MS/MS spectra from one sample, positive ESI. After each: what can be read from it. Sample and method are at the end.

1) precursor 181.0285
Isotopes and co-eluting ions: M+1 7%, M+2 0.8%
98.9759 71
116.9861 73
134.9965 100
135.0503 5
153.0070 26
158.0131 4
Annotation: Reads as calcium adduct ion (CaC6H9N2O2+). Retention 1.0 min.

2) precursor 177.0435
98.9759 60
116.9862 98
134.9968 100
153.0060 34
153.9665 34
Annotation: Reads as calcium adduct ion (CaC5H13O4+). A better scan would help confirm this. The spectrum may be mixed. Retention 1.0 min.

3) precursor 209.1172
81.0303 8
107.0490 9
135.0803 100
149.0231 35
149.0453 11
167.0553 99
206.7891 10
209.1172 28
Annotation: Ion formula C12H17O3+; adduct and structure open. Possibly formed in the source. Some main peaks are unassigned, so the spectrum may be mixed. The spectrum may be mixed. Retention 1.1 min.

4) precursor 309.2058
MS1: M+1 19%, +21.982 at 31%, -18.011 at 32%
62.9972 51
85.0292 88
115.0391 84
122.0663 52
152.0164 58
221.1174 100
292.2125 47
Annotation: Best ion formula, uncertain: C18H29O4+. Retention 1.1 min.
Structure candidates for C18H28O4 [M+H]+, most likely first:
  5-O-Methylembelin, CCCCCCCCCCCC1=C(O)C(=O)C=C(OC)C1=O (0.30)
  other (0.70)
Peak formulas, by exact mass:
  85.0292: C4H5O2+
  115.0391: C5H7O3+
  221.1174: C13H17O3+ (loss of C5H12O)

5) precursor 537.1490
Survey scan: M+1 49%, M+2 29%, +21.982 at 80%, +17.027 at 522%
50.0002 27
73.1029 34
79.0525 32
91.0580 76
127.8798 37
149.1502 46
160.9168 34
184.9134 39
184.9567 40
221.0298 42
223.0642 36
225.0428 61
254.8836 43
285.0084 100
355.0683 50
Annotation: Likely siloxane background ion. A better scan would help confirm this. Retention 1.1 min.

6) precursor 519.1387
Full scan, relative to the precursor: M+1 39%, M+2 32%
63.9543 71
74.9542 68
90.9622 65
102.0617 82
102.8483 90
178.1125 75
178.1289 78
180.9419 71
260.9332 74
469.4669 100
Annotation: Likely siloxane background ion. A better scan would help confirm this. Retention 1.1 min.

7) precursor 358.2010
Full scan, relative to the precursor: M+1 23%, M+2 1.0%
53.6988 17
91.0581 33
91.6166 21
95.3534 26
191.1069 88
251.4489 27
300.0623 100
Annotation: Ion formula C21H28NO4+; adduct and structure open. A better scan would help confirm this. Some main peaks are unassigned, so the spectrum may be mixed. Retention 1.1 min.

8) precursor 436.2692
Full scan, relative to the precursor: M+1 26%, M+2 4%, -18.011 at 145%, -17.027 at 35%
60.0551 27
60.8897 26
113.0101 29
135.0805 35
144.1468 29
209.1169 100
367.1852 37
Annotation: Best ion formula, uncertain: C24H38NO6+. A better scan would help confirm this. Retention 1.1 min.
Peak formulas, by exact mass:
  135.0805: C9H11O+
  209.1169: C12H17O3+

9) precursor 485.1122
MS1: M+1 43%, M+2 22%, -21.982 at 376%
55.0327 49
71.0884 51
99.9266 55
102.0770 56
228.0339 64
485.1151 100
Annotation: Best ion formula, uncertain: C23H21F3N2NaO3S+. Another ion of the same compound would help confirm this. Retention 1.1 min.

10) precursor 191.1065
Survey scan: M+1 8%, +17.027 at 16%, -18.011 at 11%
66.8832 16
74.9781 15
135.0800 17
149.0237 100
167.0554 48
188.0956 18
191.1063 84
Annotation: Ion formula C12H15O2+; adduct and structure open. Another ion of the same compound would help confirm this. Some main peaks are unassigned, so the spectrum may be mixed. Retention 1.1 min.

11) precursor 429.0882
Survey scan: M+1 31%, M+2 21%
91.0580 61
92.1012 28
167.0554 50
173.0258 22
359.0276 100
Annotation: Likely siloxane background ion. A better scan would help confirm this. Retention 1.2 min.

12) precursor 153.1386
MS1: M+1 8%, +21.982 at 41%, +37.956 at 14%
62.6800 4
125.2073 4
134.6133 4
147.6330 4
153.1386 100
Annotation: Ion formula C9H17N2+; adduct and structure open. A better scan would help confirm this. Retention 1.2 min.

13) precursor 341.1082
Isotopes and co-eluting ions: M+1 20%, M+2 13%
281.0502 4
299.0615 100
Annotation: Likely siloxane background ion. Retention 1.2 min.

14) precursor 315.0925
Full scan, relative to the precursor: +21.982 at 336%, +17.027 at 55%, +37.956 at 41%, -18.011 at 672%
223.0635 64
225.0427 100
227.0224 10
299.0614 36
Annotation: Likely siloxane background ion. Retention 1.2 min.

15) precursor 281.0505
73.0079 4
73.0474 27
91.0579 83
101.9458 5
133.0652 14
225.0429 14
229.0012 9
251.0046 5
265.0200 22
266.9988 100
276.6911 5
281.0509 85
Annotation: Likely siloxane background ion. Retention 1.2 min.

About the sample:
Sample origin: Homo sapiens
MS platform: Thermo Scientific Q Exactive Orbitrap
Run details: time: 1 month after transplantation; method: lipidomics positive mode; clinical group: secondary progressive multiple sclerosis; material: cerebrospinal fluid; treatment: intracerebroventricular transplantation of allogeneic neural stem cells; time group: FU1
Dataset: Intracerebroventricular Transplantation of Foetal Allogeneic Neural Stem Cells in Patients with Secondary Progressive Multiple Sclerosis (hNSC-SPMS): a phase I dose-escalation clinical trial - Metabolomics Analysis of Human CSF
